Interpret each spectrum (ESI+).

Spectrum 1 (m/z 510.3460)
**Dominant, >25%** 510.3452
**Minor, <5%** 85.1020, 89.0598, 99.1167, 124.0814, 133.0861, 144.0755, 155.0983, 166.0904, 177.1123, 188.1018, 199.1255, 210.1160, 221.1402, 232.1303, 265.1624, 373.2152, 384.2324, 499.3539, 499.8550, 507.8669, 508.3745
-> Ion formula probably C25H54NO5P2+. A better scan would help confirm this. RT 485 s.

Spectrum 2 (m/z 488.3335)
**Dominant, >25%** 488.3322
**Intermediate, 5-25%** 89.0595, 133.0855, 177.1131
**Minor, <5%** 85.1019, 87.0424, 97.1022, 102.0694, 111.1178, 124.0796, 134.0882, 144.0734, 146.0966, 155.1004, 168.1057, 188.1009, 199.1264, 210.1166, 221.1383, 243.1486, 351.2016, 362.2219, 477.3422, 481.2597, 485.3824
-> By mass alone: 146.0966 C10H12N+, 89.0595 C4H9O2+. No confident formula. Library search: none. RT 485 s.

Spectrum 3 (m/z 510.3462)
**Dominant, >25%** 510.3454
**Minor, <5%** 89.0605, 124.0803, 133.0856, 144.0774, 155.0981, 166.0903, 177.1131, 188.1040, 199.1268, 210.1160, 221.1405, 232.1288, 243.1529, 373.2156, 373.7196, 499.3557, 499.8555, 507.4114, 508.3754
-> Ion formula probably C25H54NO5P2+. A better scan would help confirm this. RT 486 s.

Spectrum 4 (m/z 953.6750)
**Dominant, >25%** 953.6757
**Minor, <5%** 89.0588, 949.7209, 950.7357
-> Ion formula probably C48H98NaO16+. Another ion of the same compound would help confirm this. RT 486 s.

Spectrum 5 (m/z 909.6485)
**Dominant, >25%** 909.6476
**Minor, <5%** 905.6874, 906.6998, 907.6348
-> Ion formula probably C46H94NaO15+. Another ion of the same compound would help confirm this. RT 486 s.

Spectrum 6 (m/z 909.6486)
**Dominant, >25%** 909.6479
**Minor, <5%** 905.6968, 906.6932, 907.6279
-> Ion formula probably C46H94NaO15+. Another ion of the same compound would help confirm this. RT 487 s.

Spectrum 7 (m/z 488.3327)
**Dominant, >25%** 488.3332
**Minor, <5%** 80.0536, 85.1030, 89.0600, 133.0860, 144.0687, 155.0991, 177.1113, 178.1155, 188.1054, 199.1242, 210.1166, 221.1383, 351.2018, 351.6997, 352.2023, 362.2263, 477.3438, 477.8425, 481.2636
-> By mass alone: 133.0860 C6H13O3+, 89.0600 C4H9O2+. No confident formula. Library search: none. RT 487 s.

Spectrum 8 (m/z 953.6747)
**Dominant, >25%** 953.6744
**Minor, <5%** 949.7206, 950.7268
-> Ion formula probably C48H98NaO16+. Another ion of the same compound would help confirm this. RT 487 s.

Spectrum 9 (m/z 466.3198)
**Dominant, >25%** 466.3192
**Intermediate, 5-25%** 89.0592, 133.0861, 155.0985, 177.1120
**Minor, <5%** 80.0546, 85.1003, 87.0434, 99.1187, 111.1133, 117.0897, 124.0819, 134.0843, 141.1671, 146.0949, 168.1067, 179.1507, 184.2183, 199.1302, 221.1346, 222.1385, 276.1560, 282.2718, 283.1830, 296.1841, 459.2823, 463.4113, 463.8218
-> By mass alone: 133.0861 C6H13O3+, 89.0592 C4H9O2+, 87.0434 C4H7O2+, 85.1003 C6H13+. No confident formula. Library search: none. RT 487 s.

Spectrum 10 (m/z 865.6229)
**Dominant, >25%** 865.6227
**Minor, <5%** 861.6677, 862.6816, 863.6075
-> Ion formula probably C44H90NaO14+. Another ion of the same compound would help confirm this. RT 488 s.

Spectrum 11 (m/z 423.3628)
**Dominant, >25%** 327.2677 [C23H35O+], 423.3610 [precursor]
**Intermediate, 5-25%** 95.0855 [C7H11+], 107.0859 [C8H11+], 109.0977, 119.0874, 121.1013 [C9H13+], 133.1002 [C10H13+], 135.1162 [C10H15+], 147.1160 [C11H15+], 149.1330 [C11H17+], 159.1161 [C12H15+], 161.1326 [C12H17+], 175.1464, 189.1615, 191.1801 [C14H23+], 193.1591 [C13H21O+], 201.1638 [C15H21+], 205.1555, 205.1965, 217.1945 [C16H25+], 219.1751, 231.2092, 245.2265 [C18H29+], 259.2071, 271.2433, 328.2716, 339.2669 [C24H35O+]
-> Ion C30H47O+, likely [M+H]+ of C30H46O; structure open. RT 489 s.

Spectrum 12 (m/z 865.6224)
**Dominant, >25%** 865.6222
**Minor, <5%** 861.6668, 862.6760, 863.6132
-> Ion formula probably C44H90NaO14+. Another ion of the same compound would help confirm this. RT 489 s.

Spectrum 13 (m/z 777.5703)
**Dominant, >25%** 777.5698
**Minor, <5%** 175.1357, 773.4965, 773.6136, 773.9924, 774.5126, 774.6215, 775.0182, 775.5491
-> Ion formula probably C40H82NaO12+. Another ion of the same compound would help confirm this. RT 490 s.

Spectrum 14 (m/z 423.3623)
**Dominant, >25%** 327.2672 [C23H35O+], 423.3612 [precursor]
**Intermediate, 5-25%** 95.0848 [C7H11+], 109.1017 [C8H13+], 119.0828, 121.0999, 123.1178, 133.0994, 135.1170 [C10H15+], 137.1324 [C10H17+], 147.1150, 149.1315 [C11H17+], 159.1152, 161.1339, 175.1482 [C13H19+], 189.1617, 191.1785 [C14H23+], 201.1634 [C15H21+], 203.1790 [C15H23+], 205.1598, 205.1953 [C15H25+], 217.1947 [C16H25+], 219.1750 [C15H23O+], 231.1735 [C16H23O+], 245.2257 [C18H29+], 313.2513 [C22H33O+], 328.2709, 339.2685 [C24H35O+]
-> Ion C30H47O+, likely [M+H]+ of C30H46O; structure open. RT 490 s.

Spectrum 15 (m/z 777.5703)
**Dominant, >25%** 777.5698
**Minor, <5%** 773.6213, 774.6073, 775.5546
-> Ion formula probably C40H82NaO12+. Another ion of the same compound would help confirm this. RT 490 s.

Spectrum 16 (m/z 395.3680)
**Dominant, >25%** 145.1011 [C11H13+], 159.1156 [C12H15+], 395.3676 [precursor]
**Intermediate, 5-25%** 81.0692 [C6H9+], 95.0886, 113.0697, 133.1012 [C10H13+], 146.1055, 147.1161 [C11H15+], 149.1318 [C11H17+], 157.1022, 161.1289, 173.1309, 175.1472 [C13H19+]
**Minor, <5%** 93.0686, 105.0683, 109.0986, 111.1159 [C8H15+], 123.1184, 171.1132, 185.1355, 199.1481 [C15H19+], 201.1595, 215.1689, 241.1961, 255.2135, 393.2061, 393.3012
-> The ion is C29H47+. A better scan would help confirm this. RT 491 s.

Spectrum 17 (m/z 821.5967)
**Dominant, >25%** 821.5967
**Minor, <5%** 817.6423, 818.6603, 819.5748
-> Ion formula probably C42H86NaO13+. Another ion of the same compound would help confirm this. RT 491 s.

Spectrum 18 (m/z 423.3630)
**Dominant, >25%** 219.1746 [C15H23O+], 327.2676 [C23H35O+], 423.3627 [precursor]
**Intermediate, 5-25%** 95.0844 [C7H11+], 107.0860 [C8H11+], 109.1026, 119.0838, 121.1004 [C9H13+], 123.1172 [C9H15+], 133.0992, 135.1184, 147.1165 [C11H15+], 163.1107 [C11H15O+], 175.1486 [C13H19+], 177.1645, 187.1472 [C14H19+], 189.1589, 191.1812, 193.1572, 201.1646, 205.1960, 217.1947 [C16H25+], 231.1735 [C16H23O+], 328.2694, 339.2646, 340.2700
**Minor, <5%** 161.1360, 245.2238
-> Ion C30H47O+, likely [M+H]+ of C30H46O; structure open. RT 491 s.

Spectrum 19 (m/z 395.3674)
**Dominant, >25%** 395.3677 [precursor]
**Intermediate, 5-25%** 81.0700 [C6H9+], 133.1010 [C10H13+], 145.1011 [C11H13+], 147.1166 [C11H15+], 159.1167 [C12H15+]
**Minor, <5%** 85.1011 [C6H13+], 95.0850 [C7H11+], 97.1024, 105.0688 [C8H9+], 107.0855 [C8H11+], 109.1004 [C8H13+], 111.1168 [C8H15+], 119.0857 [C9H11+], 123.1160 [C9H15+], 125.1317 [C9H17+], 131.0853 [C10H11+], 161.1340, 173.1331 [C13H17+], 185.1299, 187.1491, 199.1496, 201.1641 [C15H21+], 213.1640 [C16H21+], 241.1945 [C18H25+], 255.2125, 275.2742, 289.2893 [C21H37+]
-> Ion formula probably C29H47+. Likely class: Steroids and steroid derivatives. RT 492 s.
Structure candidates, most likely first: Ikshusterol, CCC(CCC(C)C1CCC2C3C(O)C=C4CC(O)CCC4(C)C3CCC12C)C(C)C as [M+H-2H2O]+ (0.19); Stigmast-4-ene-3,6-diol, CCC(CCC(C)C1CCC2C3CC(O)C4=CC(O)CCC4(C)C3CCC12C)C(C)C as [M+H-2H2O]+ (0.04); CCC(CCC(C)C1CCC2C3C=CC4=CC=CCC4(C)C3CCC12C)C(C)C as [M+H]+ (0.04); none of these (0.73)
